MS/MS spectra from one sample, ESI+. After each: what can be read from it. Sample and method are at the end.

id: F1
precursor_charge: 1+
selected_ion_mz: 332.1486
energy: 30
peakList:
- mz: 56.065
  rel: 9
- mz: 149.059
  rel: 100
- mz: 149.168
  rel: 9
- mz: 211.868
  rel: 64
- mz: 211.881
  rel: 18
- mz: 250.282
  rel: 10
Best ion formula, uncertain: C18H22NO5+. Observed at 25.8 min.
Assigned peaks: 149.059: C9H9O2+ loss of C9H13NO3

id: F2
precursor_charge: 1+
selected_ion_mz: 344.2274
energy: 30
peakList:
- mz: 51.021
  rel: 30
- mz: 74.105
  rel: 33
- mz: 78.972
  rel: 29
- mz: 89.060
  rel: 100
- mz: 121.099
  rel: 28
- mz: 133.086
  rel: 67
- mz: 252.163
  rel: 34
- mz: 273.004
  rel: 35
Tentatively heptaethylene glycol, OCCOCCOCCOCCOCCOCCOCCO (C14H30O8, [M+NH4]+). Observed at 25.8 min.

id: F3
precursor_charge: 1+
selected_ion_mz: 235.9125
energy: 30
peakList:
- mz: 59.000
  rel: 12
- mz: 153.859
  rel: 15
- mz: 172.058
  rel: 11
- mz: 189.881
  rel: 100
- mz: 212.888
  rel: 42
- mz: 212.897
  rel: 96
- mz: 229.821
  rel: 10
Likely inorganic or metal-containing ion. Observed at 25.8 min.

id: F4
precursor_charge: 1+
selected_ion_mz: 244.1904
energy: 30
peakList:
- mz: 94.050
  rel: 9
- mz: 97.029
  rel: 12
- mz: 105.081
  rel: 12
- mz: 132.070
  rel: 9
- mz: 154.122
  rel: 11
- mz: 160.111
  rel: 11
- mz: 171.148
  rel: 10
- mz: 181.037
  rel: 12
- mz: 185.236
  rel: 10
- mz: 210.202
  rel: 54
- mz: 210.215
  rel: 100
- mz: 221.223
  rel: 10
Best ion formula, uncertain: C13H26NO3+. Some main peaks are unassigned, so the spectrum may be mixed. Observed at 25.8 min.

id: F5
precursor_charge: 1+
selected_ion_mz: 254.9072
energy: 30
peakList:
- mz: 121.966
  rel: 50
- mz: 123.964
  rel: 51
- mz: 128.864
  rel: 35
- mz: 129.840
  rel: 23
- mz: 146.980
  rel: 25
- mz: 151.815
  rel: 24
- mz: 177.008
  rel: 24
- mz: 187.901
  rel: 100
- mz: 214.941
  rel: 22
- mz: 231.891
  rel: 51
Likely inorganic or metal-containing ion. The spectrum may be mixed. Observed at 25.8 min.

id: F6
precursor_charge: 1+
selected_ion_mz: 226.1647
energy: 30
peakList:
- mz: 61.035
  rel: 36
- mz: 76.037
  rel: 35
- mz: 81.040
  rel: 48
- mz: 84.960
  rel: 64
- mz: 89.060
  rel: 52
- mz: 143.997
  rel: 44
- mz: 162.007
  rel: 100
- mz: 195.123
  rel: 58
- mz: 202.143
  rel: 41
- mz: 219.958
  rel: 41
Best ion formula, uncertain: C9H24NO5+. The call may need more than this one scan. Some main peaks are unassigned, so the spectrum may be mixed. The spectrum may be mixed. Observed at 25.8 min.

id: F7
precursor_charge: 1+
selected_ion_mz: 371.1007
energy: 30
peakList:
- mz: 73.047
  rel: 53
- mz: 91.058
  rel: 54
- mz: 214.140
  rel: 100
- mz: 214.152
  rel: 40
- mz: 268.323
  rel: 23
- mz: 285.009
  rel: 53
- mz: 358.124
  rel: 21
Likely COC(=O)CCN1CCN(c2cccc(SC(F)(F)F)c2)CC1 or a close isomer (C15H19F3N2O2S, [M+Na]+). Some main peaks are unassigned, so the spectrum may be mixed. Observed at 25.8 min.

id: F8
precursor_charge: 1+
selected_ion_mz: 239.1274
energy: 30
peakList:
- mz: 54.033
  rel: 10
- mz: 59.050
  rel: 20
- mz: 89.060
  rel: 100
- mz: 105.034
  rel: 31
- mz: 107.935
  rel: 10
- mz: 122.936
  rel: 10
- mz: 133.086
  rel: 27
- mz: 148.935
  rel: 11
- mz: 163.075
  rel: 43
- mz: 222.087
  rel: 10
Best ion formula, uncertain: C13H19O4+. The call may need more than this one scan. The spectrum may be mixed. Observed at 25.8 min.
Assigned peaks: 163.075: C10H11O2+ loss of C3H8O2; 133.086: C6H13O3+ loss of C7H6O; 105.034: C7H5O+ loss of C6H14O3; 89.060: C4H9O2+ loss of C9H10O2; 59.050: C3H7O+ loss of C10H12O3

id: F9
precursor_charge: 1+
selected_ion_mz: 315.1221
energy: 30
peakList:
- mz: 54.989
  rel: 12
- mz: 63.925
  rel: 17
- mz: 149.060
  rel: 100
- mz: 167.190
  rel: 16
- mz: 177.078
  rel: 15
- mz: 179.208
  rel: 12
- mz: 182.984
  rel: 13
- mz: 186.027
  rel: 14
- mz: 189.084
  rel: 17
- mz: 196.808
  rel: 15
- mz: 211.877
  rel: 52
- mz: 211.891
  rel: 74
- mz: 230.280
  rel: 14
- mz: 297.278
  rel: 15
Best ion formula, uncertain: C18H19O5+. Another ion of the same compound would help confirm this. Some main peaks are unassigned, so the spectrum may be mixed. Observed at 25.9 min.

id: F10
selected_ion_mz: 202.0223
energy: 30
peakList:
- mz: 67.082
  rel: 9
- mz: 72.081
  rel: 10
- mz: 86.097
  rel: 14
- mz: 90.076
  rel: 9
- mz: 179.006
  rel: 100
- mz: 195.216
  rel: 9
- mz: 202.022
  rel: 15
No confident formula. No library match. The spectrum may be mixed. Observed at 25.9 min.

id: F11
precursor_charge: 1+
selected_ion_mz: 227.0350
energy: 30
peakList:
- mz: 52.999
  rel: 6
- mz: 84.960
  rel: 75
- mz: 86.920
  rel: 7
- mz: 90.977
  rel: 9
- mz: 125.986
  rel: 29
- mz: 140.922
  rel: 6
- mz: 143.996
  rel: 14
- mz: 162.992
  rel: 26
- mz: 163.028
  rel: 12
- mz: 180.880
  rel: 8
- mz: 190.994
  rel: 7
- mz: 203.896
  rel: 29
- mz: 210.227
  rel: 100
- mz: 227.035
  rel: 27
Likely inorganic or metal-containing ion. The spectrum may be mixed. Observed at 25.9 min.

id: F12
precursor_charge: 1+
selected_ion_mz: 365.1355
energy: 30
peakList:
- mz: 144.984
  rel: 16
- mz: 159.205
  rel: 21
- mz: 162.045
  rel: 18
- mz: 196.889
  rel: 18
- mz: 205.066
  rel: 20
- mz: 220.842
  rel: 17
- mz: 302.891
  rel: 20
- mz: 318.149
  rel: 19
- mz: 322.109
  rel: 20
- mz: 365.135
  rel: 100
Best ion formula, uncertain: C20H22NaO5+. Another ion of the same compound would help confirm this. Observed at 25.9 min.

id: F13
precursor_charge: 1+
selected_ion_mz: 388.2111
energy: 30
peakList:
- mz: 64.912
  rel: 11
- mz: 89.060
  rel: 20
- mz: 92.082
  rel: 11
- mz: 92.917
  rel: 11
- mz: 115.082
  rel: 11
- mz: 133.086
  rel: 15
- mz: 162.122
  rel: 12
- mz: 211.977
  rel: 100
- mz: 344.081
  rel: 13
Best ion formula, uncertain: C22H30NO5+. This scan alone may not settle the call. Some main peaks are unassigned, so the spectrum may be mixed. The spectrum may be mixed. Observed at 25.9 min.

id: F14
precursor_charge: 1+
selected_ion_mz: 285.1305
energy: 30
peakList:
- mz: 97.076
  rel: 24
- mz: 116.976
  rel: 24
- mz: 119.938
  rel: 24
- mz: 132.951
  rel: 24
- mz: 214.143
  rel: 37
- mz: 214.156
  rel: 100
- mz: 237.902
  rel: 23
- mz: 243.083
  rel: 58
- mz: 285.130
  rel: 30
Precursor loses C3H6 to 243.083. Small ions: 97.076 C5H9N2+. No confident formula. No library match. Observed at 25.9 min.

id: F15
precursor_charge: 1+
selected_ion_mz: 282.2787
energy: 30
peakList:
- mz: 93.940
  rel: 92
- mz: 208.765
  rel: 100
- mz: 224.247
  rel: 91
Best ion formula, uncertain: C18H36NO+. Some main peaks are unassigned, so the spectrum may be mixed. The spectrum may be mixed. Observed at 25.9 min.

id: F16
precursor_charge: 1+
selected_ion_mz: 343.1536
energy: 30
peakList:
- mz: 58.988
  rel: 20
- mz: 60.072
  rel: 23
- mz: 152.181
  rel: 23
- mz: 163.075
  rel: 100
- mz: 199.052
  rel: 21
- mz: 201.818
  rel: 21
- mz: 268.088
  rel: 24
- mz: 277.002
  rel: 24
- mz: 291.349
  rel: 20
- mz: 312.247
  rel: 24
Best ion formula, uncertain: C20H23O5+. Some main peaks are unassigned, so the spectrum may be mixed. Observed at 25.9 min.

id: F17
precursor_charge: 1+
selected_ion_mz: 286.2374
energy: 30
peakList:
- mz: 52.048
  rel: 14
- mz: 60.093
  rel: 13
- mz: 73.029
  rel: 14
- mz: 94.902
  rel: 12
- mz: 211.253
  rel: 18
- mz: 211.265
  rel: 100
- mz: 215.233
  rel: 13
Best ion formula, uncertain: C16H32NO3+. Some main peaks are unassigned, so the spectrum may be mixed. The spectrum may be mixed. Observed at 25.9 min.

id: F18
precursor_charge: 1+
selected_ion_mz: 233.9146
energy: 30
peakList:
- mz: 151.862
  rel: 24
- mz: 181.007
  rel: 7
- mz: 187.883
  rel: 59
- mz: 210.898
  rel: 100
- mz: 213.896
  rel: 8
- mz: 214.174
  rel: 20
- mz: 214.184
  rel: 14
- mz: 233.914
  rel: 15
Likely inorganic or metal-containing ion. Observed at 26.0 min.

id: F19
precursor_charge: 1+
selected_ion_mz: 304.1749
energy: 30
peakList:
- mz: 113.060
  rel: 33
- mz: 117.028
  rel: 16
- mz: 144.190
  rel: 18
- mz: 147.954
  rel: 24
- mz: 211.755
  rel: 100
Best ion formula, uncertain: C14H26NO6+. This scan alone may not settle the call. Some main peaks are unassigned, so the spectrum may be mixed. The spectrum may be mixed. Observed at 26.0 min.

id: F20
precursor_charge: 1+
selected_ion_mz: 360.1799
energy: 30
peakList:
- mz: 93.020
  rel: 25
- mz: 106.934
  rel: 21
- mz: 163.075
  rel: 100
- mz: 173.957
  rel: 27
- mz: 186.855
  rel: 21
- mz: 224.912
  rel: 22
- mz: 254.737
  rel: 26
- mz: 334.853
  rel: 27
Best ion formula, uncertain: C20H26NO5+. This scan alone may not settle the call. Some main peaks are unassigned, so the spectrum may be mixed. Observed at 26.0 min.

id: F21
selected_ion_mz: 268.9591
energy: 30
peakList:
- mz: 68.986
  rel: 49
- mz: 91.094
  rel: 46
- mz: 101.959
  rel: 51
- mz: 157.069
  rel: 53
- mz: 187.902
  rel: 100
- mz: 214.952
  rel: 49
Likely inorganic or metal-containing ion. The spectrum may be mixed. Observed at 26.0 min.

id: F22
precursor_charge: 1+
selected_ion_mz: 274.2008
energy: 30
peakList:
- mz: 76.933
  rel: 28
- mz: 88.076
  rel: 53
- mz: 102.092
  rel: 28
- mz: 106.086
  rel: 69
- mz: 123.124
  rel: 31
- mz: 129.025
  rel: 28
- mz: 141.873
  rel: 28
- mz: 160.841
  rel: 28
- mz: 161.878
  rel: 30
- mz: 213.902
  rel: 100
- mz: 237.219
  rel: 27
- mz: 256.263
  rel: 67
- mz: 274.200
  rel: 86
Best ion formula, uncertain: C14H28NO4+. The call may need more than this one scan. The spectrum may be mixed. Observed at 26.0 min.

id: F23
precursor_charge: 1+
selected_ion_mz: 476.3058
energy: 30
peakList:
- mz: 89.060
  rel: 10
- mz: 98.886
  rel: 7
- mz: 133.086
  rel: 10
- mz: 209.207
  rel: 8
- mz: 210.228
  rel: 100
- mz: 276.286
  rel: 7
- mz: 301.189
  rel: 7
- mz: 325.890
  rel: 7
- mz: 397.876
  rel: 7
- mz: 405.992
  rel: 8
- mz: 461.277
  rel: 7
Best ion formula, uncertain: C20H46NO11+. Some main peaks are unassigned, so the spectrum may be mixed. Observed at 26.1 min.

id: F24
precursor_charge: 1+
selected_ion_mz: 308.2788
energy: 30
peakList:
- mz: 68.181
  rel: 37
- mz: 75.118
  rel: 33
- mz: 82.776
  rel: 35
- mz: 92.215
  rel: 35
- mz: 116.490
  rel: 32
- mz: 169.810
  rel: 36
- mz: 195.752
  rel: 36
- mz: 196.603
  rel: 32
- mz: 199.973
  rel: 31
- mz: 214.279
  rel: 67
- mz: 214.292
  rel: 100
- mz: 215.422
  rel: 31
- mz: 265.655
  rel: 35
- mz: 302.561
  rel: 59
Best ion formula, uncertain: C16H38NO4+. Another ion of the same compound would help confirm this. Some main peaks are unassigned, so the spectrum may be mixed. The spectrum may be mixed. Observed at 26.1 min.

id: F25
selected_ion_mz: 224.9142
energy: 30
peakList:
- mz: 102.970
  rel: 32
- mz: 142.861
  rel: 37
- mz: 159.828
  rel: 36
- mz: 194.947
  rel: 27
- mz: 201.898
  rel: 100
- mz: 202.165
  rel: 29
Likely inorganic or metal-containing ion. The spectrum may be mixed. Observed at 26.1 min.

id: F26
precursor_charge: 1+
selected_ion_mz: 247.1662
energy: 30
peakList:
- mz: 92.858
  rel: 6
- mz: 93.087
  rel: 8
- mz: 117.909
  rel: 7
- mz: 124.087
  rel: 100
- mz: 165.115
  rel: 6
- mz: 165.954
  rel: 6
The ion at 124.087 would be the monomer if this is a proton-bound dimer. Small ions: 124.087 C6H10N3+. Ranked ion formulas (unconfirmed): C12H19N6+ (44% of fragment height). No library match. Observed at 26.1 min.

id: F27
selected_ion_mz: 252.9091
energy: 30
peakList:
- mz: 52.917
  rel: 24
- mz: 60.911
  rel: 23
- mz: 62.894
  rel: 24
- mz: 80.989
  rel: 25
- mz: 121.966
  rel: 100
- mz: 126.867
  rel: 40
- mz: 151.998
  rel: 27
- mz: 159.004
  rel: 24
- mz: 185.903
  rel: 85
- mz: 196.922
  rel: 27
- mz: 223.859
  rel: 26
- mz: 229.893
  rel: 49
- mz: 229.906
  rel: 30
Likely inorganic or metal-containing ion. Observed at 26.1 min.

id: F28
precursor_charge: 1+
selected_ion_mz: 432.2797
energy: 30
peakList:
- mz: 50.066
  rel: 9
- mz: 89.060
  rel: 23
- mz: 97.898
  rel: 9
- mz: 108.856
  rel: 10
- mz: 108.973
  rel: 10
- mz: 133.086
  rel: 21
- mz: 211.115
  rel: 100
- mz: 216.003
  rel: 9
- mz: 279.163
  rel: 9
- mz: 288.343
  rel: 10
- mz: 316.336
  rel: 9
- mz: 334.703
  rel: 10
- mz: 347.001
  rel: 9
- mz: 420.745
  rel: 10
Small ions: 133.086 C6H13O3+, 89.060 C4H9O2+. No confident formula. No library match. Observed at 26.2 min.

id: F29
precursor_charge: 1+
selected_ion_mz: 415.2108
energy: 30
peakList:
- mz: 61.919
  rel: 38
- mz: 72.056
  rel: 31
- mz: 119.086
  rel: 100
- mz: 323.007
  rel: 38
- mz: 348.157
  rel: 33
Best ion formula, uncertain: C24H31O6+. Observed at 26.2 min.
Assigned peaks: 348.157: C19H24O6+•; 119.086: C9H11+
Possible structures (probability): 0.26 Schizandrin, COc1cc2c(c(OC)c1OC)-c1c(cc(OC)c(OC)c1OC)CC(C)(O)C(C)C2 as [M+H-H2O]+; 0.04 Dimethyldibenzylidene sorbitol, Cc1ccc(C2OC3COC(c4ccc(C)c(C)c4)OC3C(C(O)CO)O2)cc1C as [M+H]+; 0.70 none of these

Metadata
MS platform: Thermo Q Exactive HF-X Orbitrap
Run type: pooled QC
Method: reversed phase C30, polarity switching
Sample: material: Blood (plasma); chromatography: Reversed phase; Thermo Accucore C30 (150 x 2.1 mm, 2.6 µm); sample source: Plasma VLDL Fraction
Dataset: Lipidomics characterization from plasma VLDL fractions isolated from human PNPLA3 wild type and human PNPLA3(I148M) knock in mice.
